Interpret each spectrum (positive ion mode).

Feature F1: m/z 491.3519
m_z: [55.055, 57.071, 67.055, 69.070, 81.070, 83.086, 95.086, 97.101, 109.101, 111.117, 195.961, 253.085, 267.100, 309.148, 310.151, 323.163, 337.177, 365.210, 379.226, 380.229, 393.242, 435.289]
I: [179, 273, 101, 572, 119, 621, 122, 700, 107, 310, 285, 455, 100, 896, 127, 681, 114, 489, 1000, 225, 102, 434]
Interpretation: Small ions: 111.117 C8H15+, 109.101 C8H13+, 97.101 C7H13+, 95.086 C7H11+. No formula scored well. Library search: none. Eluted at 58.4 min.

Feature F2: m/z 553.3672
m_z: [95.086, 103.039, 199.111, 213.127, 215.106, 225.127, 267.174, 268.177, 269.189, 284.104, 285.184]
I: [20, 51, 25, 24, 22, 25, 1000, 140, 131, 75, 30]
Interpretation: Small ions: 103.039 C4H7O3+. No formula scored well. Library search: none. Eluted at 58.7 min.

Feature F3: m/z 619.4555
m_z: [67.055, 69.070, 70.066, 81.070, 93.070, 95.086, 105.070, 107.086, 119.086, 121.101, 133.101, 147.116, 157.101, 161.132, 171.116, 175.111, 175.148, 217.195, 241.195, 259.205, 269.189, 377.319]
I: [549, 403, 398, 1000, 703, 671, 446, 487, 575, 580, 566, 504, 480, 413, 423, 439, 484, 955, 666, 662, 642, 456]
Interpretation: Small ions: 171.116 C13H15+, 161.132 C12H17+, 157.101 C12H13+, 147.116 C11H15+, 133.101 C10H13+, 121.101 C9H13+, 119.086 C9H11+, 107.086 C8H11+, 105.070 C8H9+, 95.086 C7H11+, 93.070 C7H9+. No formula scored well. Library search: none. Eluted at 58.4 min.

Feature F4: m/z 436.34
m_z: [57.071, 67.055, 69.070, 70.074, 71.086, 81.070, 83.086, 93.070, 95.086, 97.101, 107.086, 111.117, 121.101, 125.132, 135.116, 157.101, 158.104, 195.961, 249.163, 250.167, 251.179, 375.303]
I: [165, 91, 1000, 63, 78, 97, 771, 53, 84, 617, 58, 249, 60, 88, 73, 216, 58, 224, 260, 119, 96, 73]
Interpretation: Small ions: 157.101 C12H13+, 135.116 C10H15+, 125.132 C9H17+, 121.101 C9H13+, 111.117 C8H15+, 107.086 C8H11+, 97.101 C7H13+, 95.086 C7H11+, 93.070 C7H9+. No formula scored well. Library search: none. Eluted at 58.4 min.

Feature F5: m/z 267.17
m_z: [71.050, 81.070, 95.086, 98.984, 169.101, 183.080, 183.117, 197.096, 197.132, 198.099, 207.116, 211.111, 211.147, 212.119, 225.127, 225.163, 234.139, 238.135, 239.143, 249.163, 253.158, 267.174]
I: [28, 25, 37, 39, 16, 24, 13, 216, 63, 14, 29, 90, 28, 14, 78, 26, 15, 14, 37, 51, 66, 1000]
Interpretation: Small ions: 95.086 C7H11+. No formula scored well. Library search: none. Eluted at 58.6 min.

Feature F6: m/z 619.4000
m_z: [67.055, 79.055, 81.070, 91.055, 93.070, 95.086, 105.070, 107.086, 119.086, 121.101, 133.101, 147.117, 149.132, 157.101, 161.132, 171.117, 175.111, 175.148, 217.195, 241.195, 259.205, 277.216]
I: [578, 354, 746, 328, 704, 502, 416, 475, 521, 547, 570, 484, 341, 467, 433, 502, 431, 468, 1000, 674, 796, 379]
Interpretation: Small ions: 171.117 C13H15+, 161.132 C12H17+, 157.101 C12H13+, 149.132 C11H17+, 147.117 C11H15+, 133.101 C10H13+, 121.101 C9H13+, 119.086 C9H11+, 107.086 C8H11+, 105.070 C8H9+, 95.086 C7H11+, 93.070 C7H9+. No formula scored well. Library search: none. Eluted at 58.5 min.

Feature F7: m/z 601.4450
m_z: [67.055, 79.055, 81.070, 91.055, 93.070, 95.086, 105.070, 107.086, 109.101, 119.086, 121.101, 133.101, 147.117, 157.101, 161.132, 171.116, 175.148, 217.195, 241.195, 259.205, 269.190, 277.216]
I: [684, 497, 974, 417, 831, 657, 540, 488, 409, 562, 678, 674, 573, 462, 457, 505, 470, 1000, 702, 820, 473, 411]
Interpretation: Small ions: 171.116 C13H15+, 161.132 C12H17+, 157.101 C12H13+, 147.117 C11H15+, 133.101 C10H13+, 121.101 C9H13+, 119.086 C9H11+, 109.101 C8H13+, 107.086 C8H11+, 105.070 C8H9+, 95.086 C7H11+. No formula scored well. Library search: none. Eluted at 58.4 min.

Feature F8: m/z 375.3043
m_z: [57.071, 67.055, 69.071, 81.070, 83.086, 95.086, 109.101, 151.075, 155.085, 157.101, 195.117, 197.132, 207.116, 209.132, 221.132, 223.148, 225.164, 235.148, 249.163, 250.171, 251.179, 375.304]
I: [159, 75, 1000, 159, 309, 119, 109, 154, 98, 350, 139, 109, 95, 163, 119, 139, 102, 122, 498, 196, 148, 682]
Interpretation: Small ions: 157.101 C12H13+, 155.085 C12H11+, 151.075 C9H11O2+, 109.101 C8H13+. No formula scored well. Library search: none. Eluted at 58.5 min.

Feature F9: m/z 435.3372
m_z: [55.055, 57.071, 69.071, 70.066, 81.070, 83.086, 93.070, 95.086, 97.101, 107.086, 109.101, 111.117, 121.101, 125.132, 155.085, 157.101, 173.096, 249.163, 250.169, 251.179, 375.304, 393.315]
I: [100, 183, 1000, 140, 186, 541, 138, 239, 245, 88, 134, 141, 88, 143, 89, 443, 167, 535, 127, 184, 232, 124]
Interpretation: Small ions: 157.101 C12H13+, 155.085 C12H11+, 125.132 C9H17+, 121.101 C9H13+, 111.117 C8H15+, 109.101 C8H13+, 107.086 C8H11+, 97.101 C7H13+, 93.070 C7H9+. No formula scored well. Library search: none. Eluted at 58.6 min.

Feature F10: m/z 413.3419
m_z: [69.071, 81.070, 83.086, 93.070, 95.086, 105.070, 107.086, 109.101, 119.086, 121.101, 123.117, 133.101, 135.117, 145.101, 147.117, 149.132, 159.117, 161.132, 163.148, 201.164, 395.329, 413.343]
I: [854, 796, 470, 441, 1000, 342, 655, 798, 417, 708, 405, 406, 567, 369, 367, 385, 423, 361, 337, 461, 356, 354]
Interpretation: Small ions: 163.148 C12H19+, 161.132 C12H17+, 159.117 C12H15+, 149.132 C11H17+, 147.117 C11H15+, 145.101 C11H13+, 135.117 C10H15+, 133.101 C10H13+, 123.117 C9H15+, 121.101 C9H13+, 119.086 C9H11+, 109.101 C8H13+, 107.086 C8H11+, 105.070 C8H9+, 95.086 C7H11+, 93.070 C7H9+. No formula scored well. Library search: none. Eluted at 58.8 min.

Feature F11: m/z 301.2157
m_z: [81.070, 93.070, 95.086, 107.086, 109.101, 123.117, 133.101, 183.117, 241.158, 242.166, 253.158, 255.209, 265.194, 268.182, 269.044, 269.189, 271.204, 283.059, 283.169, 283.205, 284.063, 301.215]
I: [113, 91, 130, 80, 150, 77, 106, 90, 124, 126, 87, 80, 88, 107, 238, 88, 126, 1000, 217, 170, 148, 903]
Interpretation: Small ions: 133.101 C10H13+, 123.117 C9H15+, 109.101 C8H13+, 107.086 C8H11+, 95.086 C7H11+. No formula scored well. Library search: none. Eluted at 58.3 min.

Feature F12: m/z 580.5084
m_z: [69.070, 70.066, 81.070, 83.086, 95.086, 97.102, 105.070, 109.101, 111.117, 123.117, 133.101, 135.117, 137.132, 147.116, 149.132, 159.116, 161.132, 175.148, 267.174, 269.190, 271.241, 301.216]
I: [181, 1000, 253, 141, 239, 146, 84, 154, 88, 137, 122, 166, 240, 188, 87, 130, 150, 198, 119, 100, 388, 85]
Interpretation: Small ions: 161.132 C12H17+, 159.116 C12H15+, 149.132 C11H17+, 147.116 C11H15+, 137.132 C10H17+, 135.117 C10H15+, 133.101 C10H13+, 123.117 C9H15+, 111.117 C8H15+, 109.101 C8H13+, 105.070 C8H9+, 97.102 C7H13+, 95.086 C7H11+. No formula scored well. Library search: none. Eluted at 58.8 min.

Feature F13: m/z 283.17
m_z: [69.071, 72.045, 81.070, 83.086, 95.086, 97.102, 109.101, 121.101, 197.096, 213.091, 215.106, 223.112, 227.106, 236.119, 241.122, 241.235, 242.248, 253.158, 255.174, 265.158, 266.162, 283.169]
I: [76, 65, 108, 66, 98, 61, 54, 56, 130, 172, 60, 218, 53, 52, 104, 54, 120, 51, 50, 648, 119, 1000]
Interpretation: Small ions: 121.101 C9H13+, 109.101 C8H13+, 97.102 C7H13+. No formula scored well. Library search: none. Eluted at 58.6 min.

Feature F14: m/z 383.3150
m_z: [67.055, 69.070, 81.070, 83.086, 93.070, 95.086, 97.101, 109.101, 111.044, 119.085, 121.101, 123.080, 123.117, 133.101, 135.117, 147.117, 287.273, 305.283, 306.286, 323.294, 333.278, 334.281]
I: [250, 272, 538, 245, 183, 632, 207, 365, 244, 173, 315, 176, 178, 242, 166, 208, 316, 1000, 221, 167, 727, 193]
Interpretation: Small ions: 147.117 C11H15+, 135.117 C10H15+, 133.101 C10H13+, 123.117 C9H15+, 123.080 C8H11O+, 121.101 C9H13+, 119.085 C9H11+, 111.044 C6H7O2+, 109.101 C8H13+, 97.101 C7H13+, 95.086 C7H11+, 93.070 C7H9+. No formula scored well. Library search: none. Eluted at 58.4 min.

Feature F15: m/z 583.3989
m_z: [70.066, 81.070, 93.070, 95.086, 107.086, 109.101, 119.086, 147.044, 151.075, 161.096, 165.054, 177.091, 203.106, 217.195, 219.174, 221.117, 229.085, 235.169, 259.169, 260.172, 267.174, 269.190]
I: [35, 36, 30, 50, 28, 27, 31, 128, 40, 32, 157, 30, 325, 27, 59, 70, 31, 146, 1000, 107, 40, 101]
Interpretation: No formula scored well. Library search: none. Eluted at 58.7 min.

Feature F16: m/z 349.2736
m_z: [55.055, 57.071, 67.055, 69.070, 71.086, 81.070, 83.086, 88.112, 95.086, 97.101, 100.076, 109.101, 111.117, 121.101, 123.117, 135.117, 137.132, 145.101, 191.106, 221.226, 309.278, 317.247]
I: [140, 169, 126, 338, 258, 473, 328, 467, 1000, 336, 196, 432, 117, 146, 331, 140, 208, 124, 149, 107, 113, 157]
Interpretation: Small ions: 145.101 C11H13+, 137.132 C10H17+, 135.117 C10H15+, 123.117 C9H15+, 121.101 C9H13+, 111.117 C8H15+, 109.101 C8H13+, 100.076 C5H10NO+, 97.101 C7H13+, 95.086 C7H11+, 88.112 C5H14N+. No formula scored well. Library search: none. Eluted at 58.3 min.

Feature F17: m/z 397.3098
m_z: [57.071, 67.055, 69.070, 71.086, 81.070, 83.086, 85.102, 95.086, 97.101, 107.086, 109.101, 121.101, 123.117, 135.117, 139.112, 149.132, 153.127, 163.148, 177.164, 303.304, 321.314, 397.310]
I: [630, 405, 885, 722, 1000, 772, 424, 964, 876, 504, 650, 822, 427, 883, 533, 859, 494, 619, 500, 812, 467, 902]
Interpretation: Small ions: 163.148 C12H19+, 153.127 C10H17O+, 149.132 C11H17+, 139.112 C9H15O+, 135.117 C10H15+, 123.117 C9H15+, 121.101 C9H13+, 109.101 C8H13+, 107.086 C8H11+, 97.101 C7H13+, 95.086 C7H11+. No formula scored well. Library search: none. Eluted at 58.3 min.

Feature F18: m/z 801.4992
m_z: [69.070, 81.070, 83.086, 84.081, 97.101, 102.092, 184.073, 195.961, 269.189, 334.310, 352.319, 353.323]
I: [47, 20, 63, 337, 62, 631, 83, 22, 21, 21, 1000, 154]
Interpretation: Small ions: 102.092 C5H12NO+, 97.101 C7H13+. No formula scored well. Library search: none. Eluted at 58.3 min.

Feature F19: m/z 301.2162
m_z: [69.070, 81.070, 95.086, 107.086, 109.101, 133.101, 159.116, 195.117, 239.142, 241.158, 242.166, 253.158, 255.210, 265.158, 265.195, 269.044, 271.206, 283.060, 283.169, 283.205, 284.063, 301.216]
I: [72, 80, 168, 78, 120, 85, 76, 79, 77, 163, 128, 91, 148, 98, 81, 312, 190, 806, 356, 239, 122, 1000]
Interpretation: Small ions: 159.116 C12H15+, 133.101 C10H13+, 109.101 C8H13+, 107.086 C8H11+, 95.086 C7H11+. No formula scored well. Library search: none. Eluted at 58.6 min.

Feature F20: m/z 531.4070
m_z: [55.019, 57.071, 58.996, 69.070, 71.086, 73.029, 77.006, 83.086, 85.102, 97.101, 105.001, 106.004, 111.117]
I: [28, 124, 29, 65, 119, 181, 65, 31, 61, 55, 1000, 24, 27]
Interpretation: Small ions: 97.101 C7H13+, 85.102 C6H13+. No formula scored well. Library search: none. Eluted at 58.3 min.

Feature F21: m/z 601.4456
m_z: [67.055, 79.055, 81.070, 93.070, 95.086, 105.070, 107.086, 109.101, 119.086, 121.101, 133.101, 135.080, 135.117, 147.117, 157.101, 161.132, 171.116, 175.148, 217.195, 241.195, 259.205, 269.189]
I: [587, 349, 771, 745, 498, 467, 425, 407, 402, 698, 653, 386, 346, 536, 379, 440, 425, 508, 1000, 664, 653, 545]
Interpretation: Small ions: 171.116 C13H15+, 161.132 C12H17+, 157.101 C12H13+, 147.117 C11H15+, 135.117 C10H15+, 135.080 C9H11O+, 133.101 C10H13+, 121.101 C9H13+, 119.086 C9H11+, 109.101 C8H13+, 107.086 C8H11+, 105.070 C8H9+, 95.086 C7H11+. No formula scored well. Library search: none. Eluted at 58.7 min.

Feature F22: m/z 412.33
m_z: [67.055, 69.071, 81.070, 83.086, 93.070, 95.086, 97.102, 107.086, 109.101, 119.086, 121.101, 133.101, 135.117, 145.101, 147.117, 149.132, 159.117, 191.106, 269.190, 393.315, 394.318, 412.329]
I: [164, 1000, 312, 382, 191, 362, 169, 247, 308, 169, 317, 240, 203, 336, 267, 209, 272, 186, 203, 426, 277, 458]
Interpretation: Small ions: 159.117 C12H15+, 149.132 C11H17+, 147.117 C11H15+, 145.101 C11H13+, 135.117 C10H15+, 133.101 C10H13+, 121.101 C9H13+, 119.086 C9H11+, 109.101 C8H13+, 107.086 C8H11+, 97.102 C7H13+. No formula scored well. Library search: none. Eluted at 58.8 min.

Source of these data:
Sample origin: Aspergillus wentii
Instrument: Q Exactive
Study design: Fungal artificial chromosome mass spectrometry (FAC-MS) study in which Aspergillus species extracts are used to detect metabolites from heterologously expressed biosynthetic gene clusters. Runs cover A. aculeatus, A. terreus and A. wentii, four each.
Data set: FAC-MS A terreus
Tags: FAC-MS
